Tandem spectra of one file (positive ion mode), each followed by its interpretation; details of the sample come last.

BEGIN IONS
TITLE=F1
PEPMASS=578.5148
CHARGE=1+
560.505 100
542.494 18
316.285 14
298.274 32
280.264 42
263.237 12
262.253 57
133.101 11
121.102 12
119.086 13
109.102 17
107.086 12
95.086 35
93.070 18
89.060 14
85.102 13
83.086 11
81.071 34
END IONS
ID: Likely formula C36H67NO4 ([M+H]+, ion C36H68NO4+). Retention time: 11.3 min.
Assigned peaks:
  81.071 C6H9+
  83.086 C6H11+
  85.102 C6H13+
  93.070 C7H9+
  95.086 C7H11+
  107.086 C8H11+
  109.102 C8H13+
  119.086 C9H11+
  121.102 C9H13+
  133.101 C10H13+
  262.253 C18H32N+
  263.237 C18H31O+
  280.264 C18H34NO+
  298.274 C18H36NO2+
  316.285 C18H38NO3+
  542.494 C36H64NO2+ (2 H2O lost)
  560.505 C36H66NO3+ (H2O lost)

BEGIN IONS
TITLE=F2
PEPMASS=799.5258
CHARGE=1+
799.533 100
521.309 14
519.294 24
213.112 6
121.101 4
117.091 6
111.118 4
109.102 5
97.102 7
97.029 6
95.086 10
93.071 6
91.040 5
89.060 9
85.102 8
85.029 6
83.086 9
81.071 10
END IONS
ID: Small ions: 121.101 C9H13+, 117.091 C6H13O2+, 111.118 C8H15+, 109.102 C8H13+, 97.102 C7H13+, 97.029 C5H5O2+, 95.086 C7H11+, 93.071 C7H9+, 91.040 C3H7O3+, 89.060 C4H9O2+, 85.102 C6H13+, 85.029 C4H5O2+, 83.086 C6H11+, 81.071 C6H9+. Often a marker: 89.060 (polyethylene glycol unit); isomers are possible. Retention time: 11.3 min.

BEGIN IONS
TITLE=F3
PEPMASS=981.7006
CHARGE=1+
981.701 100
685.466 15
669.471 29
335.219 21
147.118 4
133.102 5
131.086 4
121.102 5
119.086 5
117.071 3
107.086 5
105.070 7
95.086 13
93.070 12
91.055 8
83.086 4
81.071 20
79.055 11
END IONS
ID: Small ions: 147.118 C11H15+, 133.102 C10H13+, 131.086 C10H11+, 121.102 C9H13+, 119.086 C9H11+, 117.071 C9H9+, 107.086 C8H11+, 105.070 C8H9+, 95.086 C7H11+, 93.070 C7H9+, 91.055 C7H7+, 83.086 C6H11+, 81.071 C6H9+, 79.055 C6H7+. Often a marker: 91.055 (benzyl or tropylium); isomers are possible. Retention time: 11.3 min.

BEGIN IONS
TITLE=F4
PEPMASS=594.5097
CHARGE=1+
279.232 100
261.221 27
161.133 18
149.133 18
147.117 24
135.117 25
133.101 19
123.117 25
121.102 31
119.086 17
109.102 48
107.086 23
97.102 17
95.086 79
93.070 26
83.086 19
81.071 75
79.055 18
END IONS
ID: Tentative composition C36H68NO5+. Retention time: 11.3 min.
Assigned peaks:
  79.055 C6H7+
  81.071 C6H9+
  83.086 C6H11+
  93.070 C7H9+
  95.086 C7H11+
  97.102 C7H13+
  107.086 C8H11+
  109.102 C8H13+
  119.086 C9H11+
  121.102 C9H13+
  123.117 C9H15+
  133.101 C10H13+
  135.117 C10H15+
  147.117 C11H15+
  149.133 C11H17+
  161.133 C12H17+
  261.221 C18H29O+
  279.232 C18H31O2+

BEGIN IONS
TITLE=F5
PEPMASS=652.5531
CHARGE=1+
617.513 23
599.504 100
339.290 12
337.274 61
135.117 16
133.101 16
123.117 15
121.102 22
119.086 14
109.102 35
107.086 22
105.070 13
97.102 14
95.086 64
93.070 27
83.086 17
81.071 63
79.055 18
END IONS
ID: Tentative composition C39H74NO6+. Retention time: 11.4 min.
Assigned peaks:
  79.055 C6H7+
  81.071 C6H9+
  83.086 C6H11+
  93.070 C7H9+
  95.086 C7H11+
  97.102 C7H13+
  105.070 C8H9+
  107.086 C8H11+
  109.102 C8H13+
  119.086 C9H11+
  121.102 C9H13+
  123.117 C9H15+
  133.101 C10H13+
  135.117 C10H15+
  337.274 C21H37O3+
  339.290 C21H39O3+
  599.504 C39H67O4+ (2 H2O + NH3 lost)
  617.513 C39H69O5+ (H2O + NH3 lost)

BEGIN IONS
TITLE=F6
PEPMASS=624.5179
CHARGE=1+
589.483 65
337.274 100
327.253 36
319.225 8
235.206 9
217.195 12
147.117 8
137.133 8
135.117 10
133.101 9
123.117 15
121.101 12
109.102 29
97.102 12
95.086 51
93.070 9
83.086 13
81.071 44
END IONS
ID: Tentative composition C37H70NO6+. Retention time: 11.4 min.
Assigned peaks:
  81.071 C6H9+
  83.086 C6H11+
  93.070 C7H9+
  95.086 C7H11+
  97.102 C7H13+
  109.102 C8H13+
  121.101 C9H13+
  123.117 C9H15+
  133.101 C10H13+
  135.117 C10H15+
  137.133 C10H17+
  147.117 C11H15+
  217.195 C16H25+
  235.206 C16H27O+
  327.253 C19H35O4+
  337.274 C21H37O3+
  589.483 C37H65O5+ (H2O + NH3 lost)

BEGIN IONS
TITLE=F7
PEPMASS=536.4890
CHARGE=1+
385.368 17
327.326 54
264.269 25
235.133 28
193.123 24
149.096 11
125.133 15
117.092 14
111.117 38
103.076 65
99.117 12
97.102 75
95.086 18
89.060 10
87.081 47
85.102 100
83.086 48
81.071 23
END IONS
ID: Small ions: 125.133 C9H17+, 117.092 C6H13O2+, 111.117 C8H15+, 103.076 C5H11O2+, 99.117 C7H15+, 97.102 C7H13+, 95.086 C7H11+, 89.060 C4H9O2+, 87.081 C5H11O+, 85.102 C6H13+, 83.086 C6H11+, 81.071 C6H9+. Retention time: 11.4 min.

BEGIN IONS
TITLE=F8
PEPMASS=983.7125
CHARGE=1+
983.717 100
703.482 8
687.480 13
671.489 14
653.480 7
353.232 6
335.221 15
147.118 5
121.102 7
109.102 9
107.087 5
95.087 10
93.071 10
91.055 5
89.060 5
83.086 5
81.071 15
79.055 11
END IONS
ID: Small ions: 147.118 C11H15+, 109.102 C8H13+, 91.055 C7H7+, 89.060 C4H9O2+, 83.086 C6H11+, 81.071 C6H9+. Often a marker: 91.055 (benzyl or tropylium), 89.060 (polyethylene glycol unit); isomers are possible. Retention time: 11.4 min.

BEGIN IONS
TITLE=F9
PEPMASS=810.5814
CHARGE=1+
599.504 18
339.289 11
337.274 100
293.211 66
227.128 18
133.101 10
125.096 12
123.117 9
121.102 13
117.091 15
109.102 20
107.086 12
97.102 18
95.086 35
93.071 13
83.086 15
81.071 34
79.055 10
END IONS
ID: Small ions: 133.101 C10H13+, 125.096 C8H13O+, 123.117 C9H15+, 121.102 C9H13+, 117.091 C6H13O2+, 109.102 C8H13+, 107.086 C8H11+, 97.102 C7H13+, 95.086 C7H11+, 93.071 C7H9+, 83.086 C6H11+, 81.071 C6H9+, 79.055 C6H7+. Retention time: 11.4 min.

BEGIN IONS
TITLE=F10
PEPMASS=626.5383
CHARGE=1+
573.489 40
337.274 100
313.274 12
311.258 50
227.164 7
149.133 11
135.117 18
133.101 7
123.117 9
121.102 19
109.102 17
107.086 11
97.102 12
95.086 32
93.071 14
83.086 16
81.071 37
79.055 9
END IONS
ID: Tentative composition C37H72NO6+. Retention time: 11.4 min.
Assigned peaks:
  79.055 C6H7+
  81.071 C6H9+
  83.086 C6H11+
  93.071 C7H9+
  95.086 C7H11+
  97.102 C7H13+
  107.086 C8H11+
  109.102 C8H13+
  121.102 C9H13+
  123.117 C9H15+
  133.101 C10H13+
  135.117 C10H15+
  149.133 C11H17+
  227.164 C13H23O3+
  311.258 C19H35O3+
  313.274 C19H37O3+
  337.274 C21H37O3+
  573.489 C37H65O4+ (2 H2O + NH3 lost)

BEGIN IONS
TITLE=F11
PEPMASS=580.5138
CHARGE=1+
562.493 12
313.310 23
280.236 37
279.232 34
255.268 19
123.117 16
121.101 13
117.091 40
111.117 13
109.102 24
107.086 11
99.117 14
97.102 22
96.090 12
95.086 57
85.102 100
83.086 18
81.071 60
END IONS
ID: Likely formula C32H66O7 ([M+NH4]+, ion C32H70NO7+). Likely class: Organooxygen compounds. This scan alone may not settle the call. Retention time: 11.4 min.
Ranked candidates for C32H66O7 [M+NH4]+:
  CCCCCCCCCCCCCCOCC(C)OCC(C)OCC(C)OCC(C)OCC(C)OCC(C)O (in silico) (15%)
  something else (85%)
Assigned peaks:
  81.071 C6H9+
  83.086 C6H11+
  85.102 C6H13+
  95.086 C7H11+
  97.102 C7H13+
  99.117 C7H15+
  107.086 C8H11+
  109.102 C8H13+
  111.117 C8H15+
  117.091 C6H13O2+
  121.101 C9H13+
  123.117 C9H15+
  255.268 C17H35O+
  279.232 C18H31O2+
  313.310 C20H41O2+

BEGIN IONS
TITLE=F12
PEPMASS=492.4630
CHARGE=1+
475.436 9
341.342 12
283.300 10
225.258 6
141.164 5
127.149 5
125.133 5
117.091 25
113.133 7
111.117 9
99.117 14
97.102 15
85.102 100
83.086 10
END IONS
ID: [M+NH4]+ of C28H58O5; a weak lead is CCCCCCCCCCCCCCCCOCC(C)OCC(C)OCC(C)OCC(C)O or something close to it. Retention time: 11.5 min.
Ranked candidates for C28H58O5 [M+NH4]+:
  CCCCCCCCCCCCCCCCOCC(C)OCC(C)OCC(C)OCC(C)O (63%)
  2-[2-[2-(2-hexadecoxypropoxy)propoxy]propoxy]propan-1-ol, CCCCCCCCCCCCCCCCOC(C)COC(C)COC(C)COC(C)CO (7%)
  something else (30%)
Assigned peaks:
  83.086 C6H11+
  85.102 C6H13+
  97.102 C7H13+
  99.117 C7H15+
  111.117 C8H15+
  113.133 C8H17+
  117.091 C6H13O2+
  125.133 C9H17+
  127.149 C9H19+
  141.164 C10H21+
  225.258 C16H33+
  475.436 C28H59O5+ (NH3 lost)

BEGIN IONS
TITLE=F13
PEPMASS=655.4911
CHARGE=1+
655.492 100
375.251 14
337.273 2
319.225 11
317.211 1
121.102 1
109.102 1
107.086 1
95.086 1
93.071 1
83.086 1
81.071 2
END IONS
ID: Likely formula C39H68O6 ([M+Na]+, ion C39H68NaO6+). Retention time: 11.5 min.
Assigned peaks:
  81.071 C6H9+
  83.086 C6H11+
  93.071 C7H9+
  95.086 C7H11+
  107.086 C8H11+
  109.102 C8H13+
  121.102 C9H13+
  319.225 C18H32NaO3+
  375.251 C21H36NaO4+
  655.492 precursor

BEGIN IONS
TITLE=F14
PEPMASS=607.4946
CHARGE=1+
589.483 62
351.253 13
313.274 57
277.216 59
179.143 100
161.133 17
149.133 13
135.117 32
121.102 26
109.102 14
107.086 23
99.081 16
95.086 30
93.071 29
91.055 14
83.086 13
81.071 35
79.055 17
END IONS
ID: Tentative composition C37H67O6+. Retention time: 11.5 min.
Assigned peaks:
  79.055 C6H7+
  81.071 C6H9+
  83.086 C6H11+
  91.055 C7H7+
  93.071 C7H9+
  95.086 C7H11+
  99.081 C6H11O+
  107.086 C8H11+
  109.102 C8H13+
  121.102 C9H13+
  135.117 C10H15+
  149.133 C11H17+
  161.133 C12H17+
  179.143 C12H19O+
  277.216 C18H29O2+
  313.274 C19H37O3+
  351.253 C21H35O4+
  589.483 C37H65O5+ (H2O lost)

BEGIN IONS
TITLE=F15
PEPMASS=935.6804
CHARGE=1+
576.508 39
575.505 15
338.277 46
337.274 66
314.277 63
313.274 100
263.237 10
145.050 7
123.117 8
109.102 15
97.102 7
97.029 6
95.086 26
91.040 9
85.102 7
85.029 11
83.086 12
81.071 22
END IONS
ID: Small ions: 123.117 C9H15+, 109.102 C8H13+, 97.102 C7H13+, 97.029 C5H5O2+, 95.086 C7H11+, 91.040 C3H7O3+, 85.102 C6H13+, 85.029 C4H5O2+, 83.086 C6H11+, 81.071 C6H9+. Retention time: 11.6 min.

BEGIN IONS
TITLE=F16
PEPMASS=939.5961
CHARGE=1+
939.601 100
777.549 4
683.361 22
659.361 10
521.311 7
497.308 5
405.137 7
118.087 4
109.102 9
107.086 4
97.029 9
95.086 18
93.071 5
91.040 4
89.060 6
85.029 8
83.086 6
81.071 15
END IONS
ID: Small ions: 118.087 C5H12NO2+, 109.102 C8H13+, 107.086 C8H11+, 97.029 C5H5O2+, 95.086 C7H11+, 93.071 C7H9+, 91.040 C3H7O3+, 89.060 C4H9O2+, 85.029 C4H5O2+, 83.086 C6H11+, 81.071 C6H9+. Often a marker: 89.060 (polyethylene glycol unit); isomers are possible. Retention time: 11.6 min.

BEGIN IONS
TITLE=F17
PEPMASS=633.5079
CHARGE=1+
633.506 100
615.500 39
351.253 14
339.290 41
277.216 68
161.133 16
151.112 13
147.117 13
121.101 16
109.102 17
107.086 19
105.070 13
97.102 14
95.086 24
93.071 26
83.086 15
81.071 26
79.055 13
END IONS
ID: Losses from the precursor: H2O to 615.500. Tentative formulas, best first: C39H69O6+ (100% of fragment height); C37H70NaO6+ (100% of fragment height). If right, neutral C39H68O6, [M+H]+. Assuming C39H69O6+: assigned ions: 615.500 C39H67O5+, 351.253 C21H35O4+, 339.290 C21H39O3+, 277.216 C18H29O2+, 161.133 C12H17+, 151.112 C10H15O+, 147.117 C11H15+, 121.101 C9H13+, 109.102 C8H13+, 107.086 C8H11+, 105.070 C8H9+, 97.102 C7H13+, 95.086 C7H11+, 93.071 C7H9+, 83.086 C6H11+, 81.071 C6H9+, 79.055 C6H7+. Retention time: 11.7 min.

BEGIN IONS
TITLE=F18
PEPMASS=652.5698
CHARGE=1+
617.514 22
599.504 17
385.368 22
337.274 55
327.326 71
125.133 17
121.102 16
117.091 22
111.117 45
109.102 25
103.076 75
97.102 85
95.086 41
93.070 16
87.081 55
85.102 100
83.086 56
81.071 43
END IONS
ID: Likely formula C36H74O8 ([M+NH4]+, ion C36H78NO8+). Likely class: Organooxygen compounds. Retention time: 11.8 min.
Ranked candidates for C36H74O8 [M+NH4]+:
  CCCCCCCCCCCCCCCCOCCOCC(C)OCC(C)OCC(C)OCC(C)OCC(C)OCC(C)O (in silico) (15%)
  CCCCCCCCCCCCCCCOCC(C)OCC(C)OCC(C)OCC(C)OCC(C)OCC(C)OCC(C)O (in silico) (3%)
  something else (82%)
Assigned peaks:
  81.071 C6H9+
  83.086 C6H11+
  85.102 C6H13+
  87.081 C5H11O+
  93.070 C7H9+
  95.086 C7H11+
  97.102 C7H13+
  103.076 C5H11O2+
  109.102 C8H13+
  111.117 C8H15+
  117.091 C6H13O2+
  121.102 C9H13+
  125.133 C9H17+
  327.326 C21H43O2+
  337.274 C21H37O3+

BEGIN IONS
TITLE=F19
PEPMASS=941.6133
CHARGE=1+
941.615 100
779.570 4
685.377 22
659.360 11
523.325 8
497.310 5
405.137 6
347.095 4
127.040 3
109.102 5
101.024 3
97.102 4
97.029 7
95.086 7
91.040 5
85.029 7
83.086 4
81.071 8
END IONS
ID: Small ions: 127.040 C6H7O3+, 109.102 C8H13+, 101.024 C4H5O3+, 97.102 C7H13+, 97.029 C5H5O2+, 95.086 C7H11+, 91.040 C3H7O3+, 85.029 C4H5O2+, 83.086 C6H11+, 81.071 C6H9+. Retention time: 12.0 min.

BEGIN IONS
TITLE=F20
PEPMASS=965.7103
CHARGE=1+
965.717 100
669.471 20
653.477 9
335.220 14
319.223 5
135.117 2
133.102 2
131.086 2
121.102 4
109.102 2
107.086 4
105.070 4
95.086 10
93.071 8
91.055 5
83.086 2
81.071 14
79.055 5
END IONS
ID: Small ions: 135.117 C10H15+, 133.102 C10H13+, 131.086 C10H11+, 121.102 C9H13+, 109.102 C8H13+, 107.086 C8H11+, 105.070 C8H9+, 95.086 C7H11+, 93.071 C7H9+, 91.055 C7H7+, 83.086 C6H11+, 81.071 C6H9+, 79.055 C6H7+. Often a marker: 91.055 (benzyl or tropylium); isomers are possible. Retention time: 12.2 min.

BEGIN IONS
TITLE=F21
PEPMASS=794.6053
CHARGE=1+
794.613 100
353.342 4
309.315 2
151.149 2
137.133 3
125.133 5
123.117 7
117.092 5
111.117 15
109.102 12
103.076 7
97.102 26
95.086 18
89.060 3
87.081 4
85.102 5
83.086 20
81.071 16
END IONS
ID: Small ions: 151.149 C11H19+, 137.133 C10H17+, 125.133 C9H17+, 123.117 C9H15+, 117.092 C6H13O2+, 111.117 C8H15+, 109.102 C8H13+, 103.076 C5H11O2+, 97.102 C7H13+, 95.086 C7H11+, 89.060 C4H9O2+, 87.081 C5H11O+, 85.102 C6H13+, 83.086 C6H11+, 81.071 C6H9+. Retention time: 12.6 min.

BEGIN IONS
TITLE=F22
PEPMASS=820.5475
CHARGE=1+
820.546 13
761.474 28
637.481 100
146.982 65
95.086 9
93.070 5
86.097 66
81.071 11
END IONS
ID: Likely formula C44H80NO9P ([M+Na]+, ion C44H80NNaO9P+). Retention time: 13.7 min.
Assigned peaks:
  81.071 C6H9+
  86.097 C5H12N+
  93.070 C7H9+
  95.086 C7H11+
  146.982 C2H5NaO4P+
  761.474 C41H71NaO9P+ (C3H9N lost)
  820.546 precursor

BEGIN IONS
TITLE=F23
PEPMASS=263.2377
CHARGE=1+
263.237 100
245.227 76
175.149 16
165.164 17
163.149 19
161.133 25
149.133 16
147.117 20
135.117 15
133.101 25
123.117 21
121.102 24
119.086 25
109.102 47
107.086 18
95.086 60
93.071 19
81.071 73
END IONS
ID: Tentatively the lipid FA 18:2 (C18H32O2, [M+H-H2O]+). Retention time: 14.8 min.
Assigned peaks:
  81.071 C6H9+
  93.071 C7H9+
  95.086 C7H11+
  107.086 C8H11+
  109.102 C8H13+
  119.086 C9H11+
  121.102 C9H13+
  123.117 C9H15+
  133.101 C10H13+
  135.117 C10H15+
  147.117 C11H15+
  149.133 C11H17+
  161.133 C12H17+
  163.149 C12H19+
  165.164 C12H21+ (C6H10O lost)
  175.149 C13H19+ (C5H12O lost)
  245.227 C18H29+ (H2O lost)
  263.237 precursor

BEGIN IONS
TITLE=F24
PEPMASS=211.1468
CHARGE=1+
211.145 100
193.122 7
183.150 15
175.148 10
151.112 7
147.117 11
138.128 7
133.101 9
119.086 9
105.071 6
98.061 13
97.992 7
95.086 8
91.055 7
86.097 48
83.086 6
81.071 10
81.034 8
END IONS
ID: Likely formula C11H18N2O2 ([M+H]+, ion C11H19N2O2+). Retention time: 15.0 min.
Assigned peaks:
  81.034 C5H5O+
  81.071 C6H9+
  83.086 C6H11+
  86.097 C5H12N+
  91.055 C7H7+
  95.086 C7H11+
  98.061 C5H8NO+
  105.071 C8H9+
  119.086 C9H11+ (C2H8N2O2 lost)
  133.101 C10H13+ (CH6N2O2 lost)
  138.128 C9H16N+ (C2H3NO2 lost)
  151.112 C10H15O+ (CH4N2O lost)
  183.150 C10H19N2O+ (CO lost)
  211.145 precursor

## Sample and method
Species: Mus musculus
Acquired on: Q Exactive
Study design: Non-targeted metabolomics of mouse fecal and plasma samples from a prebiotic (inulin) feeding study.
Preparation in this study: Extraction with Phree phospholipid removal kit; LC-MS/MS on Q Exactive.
This injection: extract: Phree phospholipid removal kit; treatment: inulin prebiotic
Project: Plasma and Fecal Samples
Repository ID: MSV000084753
